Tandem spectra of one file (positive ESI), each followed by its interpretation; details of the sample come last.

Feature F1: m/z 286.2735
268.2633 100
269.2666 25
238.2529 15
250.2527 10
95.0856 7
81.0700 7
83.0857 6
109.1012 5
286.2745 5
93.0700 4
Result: Likely formula C17H35NO2 ([M+H]+, ion C17H36NO2+). Likely class: Organooxygen compounds. Confidence 0.98. Retention 5.5 min.
Annotated peaks: 81.0700 C6H9+ | 83.0857 C6H11+ | 95.0856 C7H11+ | 109.1012 C8H13+ | 238.2529 C16H32N+ | 250.2527 C17H32N+ | 268.2633 C17H34NO+ | 286.2745 C17H36NO2+ precursor

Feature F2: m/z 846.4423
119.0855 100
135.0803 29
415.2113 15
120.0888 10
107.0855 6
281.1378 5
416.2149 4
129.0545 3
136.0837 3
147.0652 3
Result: Best ion formula, uncertain: C48H64NO12+. Another ion of the same compound would help confirm this. Confidence 0.56. Retention 5.4 min.
Annotated peaks: 107.0855 C8H11+ | 119.0855 C9H11+ | 135.0803 C9H11O+ | 281.1378 C15H21O5+ | 415.2113 C24H31O6+

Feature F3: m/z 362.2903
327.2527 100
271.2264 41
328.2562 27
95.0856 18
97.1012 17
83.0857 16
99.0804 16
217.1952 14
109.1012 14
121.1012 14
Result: Tentatively the lipid MG 16:1;O (C19H36O5, [M+NH4]+). A better scan would help confirm this. Confidence 0.60. Retention 5.6 min.
Annotated peaks: 83.0857 C6H11+ | 95.0856 C7H11+ | 97.1012 C7H13+ | 99.0804 C6H11O+ | 109.1012 C8H13+ | 217.1952 C16H25+ | 271.2264 C16H31O3+ | 327.2527 C19H35O4+

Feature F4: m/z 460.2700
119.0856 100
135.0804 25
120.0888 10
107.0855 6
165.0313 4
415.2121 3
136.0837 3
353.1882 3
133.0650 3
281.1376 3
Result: By mass alone: 119.0856 C9H11+, 107.0855 C8H11+. No confident formula. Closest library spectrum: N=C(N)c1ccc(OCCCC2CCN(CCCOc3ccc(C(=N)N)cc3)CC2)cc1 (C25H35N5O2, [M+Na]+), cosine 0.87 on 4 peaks; too weak to name it. Retention 5.6 min.

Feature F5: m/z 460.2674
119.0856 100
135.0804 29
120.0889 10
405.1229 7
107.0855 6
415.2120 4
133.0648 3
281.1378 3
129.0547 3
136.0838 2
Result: By mass alone: 119.0856 C9H11+, 107.0855 C8H11+. No confident formula. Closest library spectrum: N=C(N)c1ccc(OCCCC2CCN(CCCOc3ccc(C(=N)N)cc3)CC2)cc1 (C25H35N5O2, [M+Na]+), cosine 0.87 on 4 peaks; too weak to name it. Retention 5.5 min.

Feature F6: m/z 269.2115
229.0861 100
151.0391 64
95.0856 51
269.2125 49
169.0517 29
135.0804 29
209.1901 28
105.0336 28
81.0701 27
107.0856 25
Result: Best ion formula, uncertain: C16H29O3+. Confidence 0.53. Retention 5.6 min.
Annotated peaks: 81.0701 C6H9+ | 95.0856 C7H11+ | 105.0336 C7H5O+ | 107.0856 C8H11+ | 135.0804 C9H11O+ | 209.1901 C14H25O+ | 269.2125 C16H29O3+ precursor

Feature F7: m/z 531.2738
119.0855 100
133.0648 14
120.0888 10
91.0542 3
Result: By mass alone: 119.0855 C9H11+. Formula candidates: C25H43N2O8S+ (100% of fragment height). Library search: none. Retention 5.6 min.

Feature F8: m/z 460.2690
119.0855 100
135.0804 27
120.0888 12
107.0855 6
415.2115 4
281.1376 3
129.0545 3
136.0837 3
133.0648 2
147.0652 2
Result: By mass alone: 119.0855 C9H11+, 107.0855 C8H11+. No confident formula. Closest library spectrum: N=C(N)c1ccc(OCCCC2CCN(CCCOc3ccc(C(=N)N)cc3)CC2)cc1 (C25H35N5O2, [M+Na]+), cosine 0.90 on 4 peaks; too weak to name it. Retention 5.4 min.

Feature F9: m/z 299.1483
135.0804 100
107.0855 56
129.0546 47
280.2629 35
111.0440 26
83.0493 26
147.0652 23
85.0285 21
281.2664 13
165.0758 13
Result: Likely formula C15H22O6 ([M+H]+, ion C15H23O6+). A better scan would help confirm this. Confidence 0.90. Retention 5.4 min.
Structure candidates for C15H22O6 [M+H]+, most likely first: 0.14 Cc1ccc(C2OCC(O)C(C(O)C(O)CO)O2)cc1C | 0.07 Cc1ccc(C2OC(CO)C(O)C(C(O)CO)O2)cc1C | 0.05 Cc1ccc(C2OCC(O)C(C(O)C(O)CO)O2)c(C)c1 | 0.74 something else
Annotated peaks: 83.0493 C5H7O+ | 85.0285 C4H5O2+ | 107.0855 C8H11+ | 111.0440 C6H7O2+ | 129.0546 C6H9O3+ | 135.0804 C9H11O+ | 147.0652 C6H11O4+ | 165.0758 C6H13O5+

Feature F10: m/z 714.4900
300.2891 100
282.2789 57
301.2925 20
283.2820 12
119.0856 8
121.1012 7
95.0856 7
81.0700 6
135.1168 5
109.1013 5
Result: By mass alone: 119.0856 C9H11+, 95.0856 C7H11+, 81.0700 C6H9+. No confident formula. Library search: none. Retention 5.5 min.

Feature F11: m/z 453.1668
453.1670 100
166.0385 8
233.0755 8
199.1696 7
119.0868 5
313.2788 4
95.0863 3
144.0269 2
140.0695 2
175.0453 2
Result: By mass alone: 95.0863 C7H11+. No confident formula. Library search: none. Retention 5.6 min.

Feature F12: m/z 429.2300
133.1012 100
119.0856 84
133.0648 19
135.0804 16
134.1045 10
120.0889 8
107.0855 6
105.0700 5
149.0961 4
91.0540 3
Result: Best ion formula, uncertain: C25H33O6+. A better scan would help confirm this. Confidence 0.54. Retention 5.5 min.
Annotated peaks: 105.0700 C8H9+ | 107.0855 C8H11+ | 119.0856 C9H11+ | 133.0648 C9H9O+ | 133.1012 C10H13+ | 135.0804 C9H11O+ | 149.0961 C10H13O+

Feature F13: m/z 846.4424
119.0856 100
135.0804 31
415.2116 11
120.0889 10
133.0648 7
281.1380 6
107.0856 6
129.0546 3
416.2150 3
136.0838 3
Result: Tentatively Eplerenone, COC(=O)C1CC2=CC(=O)CCC2(C)C23OC2CC2(C)C(CCC24CCC(=O)O4)C13 (C24H30O6, [2M+NH4]+). Another ion of the same compound would help confirm this. Confidence 0.60. Retention 5.6 min.
Annotated peaks: 107.0856 C8H11+ | 119.0856 C9H11+ | 133.0648 C9H9O+ | 135.0804 C9H11O+ | 281.1380 C15H21O5+ | 415.2116 C24H31O6+

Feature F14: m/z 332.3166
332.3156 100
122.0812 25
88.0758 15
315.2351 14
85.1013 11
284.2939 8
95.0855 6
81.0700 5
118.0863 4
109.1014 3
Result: Likely formula C19H41NO3 ([M+H]+, ion C19H42NO3+). Confidence 0.71. Retention 5.7 min.
Structure candidates for C19H41NO3 [M+H]+, most likely first: 0.19 CCCCCCCCCCCCCCC[N+]([O-])(CCO)CCO (in silico) | 0.81 something else
Annotated peaks: 81.0700 C6H9+ | 85.1013 C6H13+ | 88.0758 C4H10NO+ | 95.0855 C7H11+ | 109.1014 C8H13+ | 118.0863 C5H12NO2+ | 122.0812 C4H12NO3+ | 284.2939 C18H38NO+ | 332.3156 C19H42NO3+ precursor

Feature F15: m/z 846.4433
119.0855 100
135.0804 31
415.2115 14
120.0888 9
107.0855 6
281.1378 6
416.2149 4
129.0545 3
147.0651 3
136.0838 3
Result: Best ion formula, uncertain: C48H64NO12+. Another ion of the same compound would help confirm this. Confidence 0.68. Retention 5.7 min.
Annotated peaks: 107.0855 C8H11+ | 119.0855 C9H11+ | 135.0804 C9H11O+ | 281.1378 C15H21O5+ | 415.2115 C24H31O6+

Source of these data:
Organisms in the study include: Homo sapiens, Propionibacterium acnes
Acquired on: Q Exactive
Preparation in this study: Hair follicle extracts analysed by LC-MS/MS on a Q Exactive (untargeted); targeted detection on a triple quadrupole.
Project: hair follicles propimycin detection
Tags: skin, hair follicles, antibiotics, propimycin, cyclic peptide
